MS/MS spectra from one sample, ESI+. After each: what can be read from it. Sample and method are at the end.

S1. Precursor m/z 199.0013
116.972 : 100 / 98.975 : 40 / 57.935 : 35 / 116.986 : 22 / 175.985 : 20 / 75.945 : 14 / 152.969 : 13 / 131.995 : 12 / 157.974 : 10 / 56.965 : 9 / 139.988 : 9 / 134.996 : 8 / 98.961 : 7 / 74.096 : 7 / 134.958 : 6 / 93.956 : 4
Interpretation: Likely inorganic or metal-containing ion. Estimated probability 0.80. Retention time: 875 s. Energy setting: 35.

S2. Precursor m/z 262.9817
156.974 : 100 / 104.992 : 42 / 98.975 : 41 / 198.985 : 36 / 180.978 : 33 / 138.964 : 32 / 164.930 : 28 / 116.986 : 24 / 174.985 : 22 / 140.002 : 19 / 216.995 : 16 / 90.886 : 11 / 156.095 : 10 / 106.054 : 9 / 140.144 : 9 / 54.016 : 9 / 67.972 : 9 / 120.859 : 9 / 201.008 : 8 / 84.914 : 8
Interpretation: Likely inorganic or metal-containing ion. Estimated probability 0.80. Retention time: 876 s. Energy setting: 35.

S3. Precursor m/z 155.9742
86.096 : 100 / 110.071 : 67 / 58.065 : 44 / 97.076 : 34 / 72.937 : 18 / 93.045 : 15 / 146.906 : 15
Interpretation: Unknown. Retention time: 875 s. Energy setting: 35.

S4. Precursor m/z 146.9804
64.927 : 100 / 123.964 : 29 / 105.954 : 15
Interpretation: Likely inorganic or metal-containing ion. Estimated probability 0.80. Retention time: 877 s. Energy setting: 35.

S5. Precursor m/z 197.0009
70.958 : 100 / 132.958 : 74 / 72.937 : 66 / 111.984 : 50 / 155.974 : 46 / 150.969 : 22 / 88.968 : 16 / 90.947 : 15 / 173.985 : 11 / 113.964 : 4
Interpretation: Likely inorganic or metal-containing ion. Estimated probability 0.80. Retention time: 876 s. Energy setting: 35.

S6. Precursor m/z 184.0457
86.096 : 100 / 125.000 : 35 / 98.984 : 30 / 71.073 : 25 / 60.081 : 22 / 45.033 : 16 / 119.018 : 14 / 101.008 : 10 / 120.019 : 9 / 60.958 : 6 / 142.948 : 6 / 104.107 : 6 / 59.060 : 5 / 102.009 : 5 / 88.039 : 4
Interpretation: Not annotated. Retention time: 877 s. Energy setting: 35.

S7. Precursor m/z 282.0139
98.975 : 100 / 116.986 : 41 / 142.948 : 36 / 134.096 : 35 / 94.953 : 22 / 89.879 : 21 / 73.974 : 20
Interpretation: Likely inorganic or metal-containing ion. Estimated probability 0.80. Retention time: 875 s. Energy setting: 35.

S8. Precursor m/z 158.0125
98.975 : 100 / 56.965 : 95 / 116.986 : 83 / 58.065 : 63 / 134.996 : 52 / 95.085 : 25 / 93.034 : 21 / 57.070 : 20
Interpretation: Likely inorganic or metal-containing ion. Estimated probability 0.80. Retention time: 877 s. Energy setting: 35.

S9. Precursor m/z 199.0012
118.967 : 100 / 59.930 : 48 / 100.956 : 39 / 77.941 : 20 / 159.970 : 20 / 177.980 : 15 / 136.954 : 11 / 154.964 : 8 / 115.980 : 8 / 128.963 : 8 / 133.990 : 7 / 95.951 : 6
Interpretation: Likely inorganic or metal-containing ion. Estimated probability 0.80. Retention time: 876 s. Energy setting: 35.

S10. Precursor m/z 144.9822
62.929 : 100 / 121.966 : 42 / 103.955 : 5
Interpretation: Likely inorganic or metal-containing ion. Estimated probability 0.80. Retention time: 877 s. Energy setting: 35.

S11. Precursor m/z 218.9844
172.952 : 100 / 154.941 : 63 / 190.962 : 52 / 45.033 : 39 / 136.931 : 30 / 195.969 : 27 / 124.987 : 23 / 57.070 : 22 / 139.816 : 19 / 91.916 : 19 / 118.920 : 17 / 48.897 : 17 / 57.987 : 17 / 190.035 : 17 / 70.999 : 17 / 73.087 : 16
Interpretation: Likely inorganic or metal-containing ion. Estimated probability 0.80. Retention time: 878 s. Energy setting: 35.

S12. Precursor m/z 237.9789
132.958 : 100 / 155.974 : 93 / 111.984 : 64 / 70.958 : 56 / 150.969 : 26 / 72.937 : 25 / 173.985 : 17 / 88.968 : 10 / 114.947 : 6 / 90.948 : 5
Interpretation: Likely inorganic or metal-containing ion. Estimated probability 0.80. Retention time: 877 s. Energy setting: 35.

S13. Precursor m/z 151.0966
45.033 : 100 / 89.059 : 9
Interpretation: Tentatively Triethylene glycol, OCCOCCOCCO (C6H14O4, [M+H]+). Class: Organooxygen compounds. Estimated probability 0.56. Retention time: 876 s. Energy setting: 35.
Structure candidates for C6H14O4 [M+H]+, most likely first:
- Triethylene glycol, OCCOCCOCCO 0.56
- something else 0.44
Peak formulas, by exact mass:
- 89.059 C4H9O2+ (C2H6O2 lost)
- 45.033 C2H5O+ (C4H10O3 lost)

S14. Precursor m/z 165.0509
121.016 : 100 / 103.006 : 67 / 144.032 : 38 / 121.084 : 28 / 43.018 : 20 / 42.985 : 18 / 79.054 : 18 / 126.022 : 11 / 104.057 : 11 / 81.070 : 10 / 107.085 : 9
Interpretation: Reads as magnesium adduct ion (MgC6H9N2O2+). A better scan would help confirm this. Estimated probability 0.74. Retention time: 875 s. Energy setting: 35.

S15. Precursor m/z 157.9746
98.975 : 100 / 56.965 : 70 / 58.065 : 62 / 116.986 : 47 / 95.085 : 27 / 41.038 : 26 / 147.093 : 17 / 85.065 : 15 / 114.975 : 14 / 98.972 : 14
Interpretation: Likely inorganic or metal-containing ion. Estimated probability 0.80. The spectrum may be mixed. Retention time: 876 s. Energy setting: 35.

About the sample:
Organism: Homo sapiens
Acquired on: Thermo Orbitrap Fusion Lumos Tribrid
Treatment: untreated control
Material: CAR-T cells
Health: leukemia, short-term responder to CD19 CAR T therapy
Method: HILIC positive mode
This injection: outcome: Short term responders
Data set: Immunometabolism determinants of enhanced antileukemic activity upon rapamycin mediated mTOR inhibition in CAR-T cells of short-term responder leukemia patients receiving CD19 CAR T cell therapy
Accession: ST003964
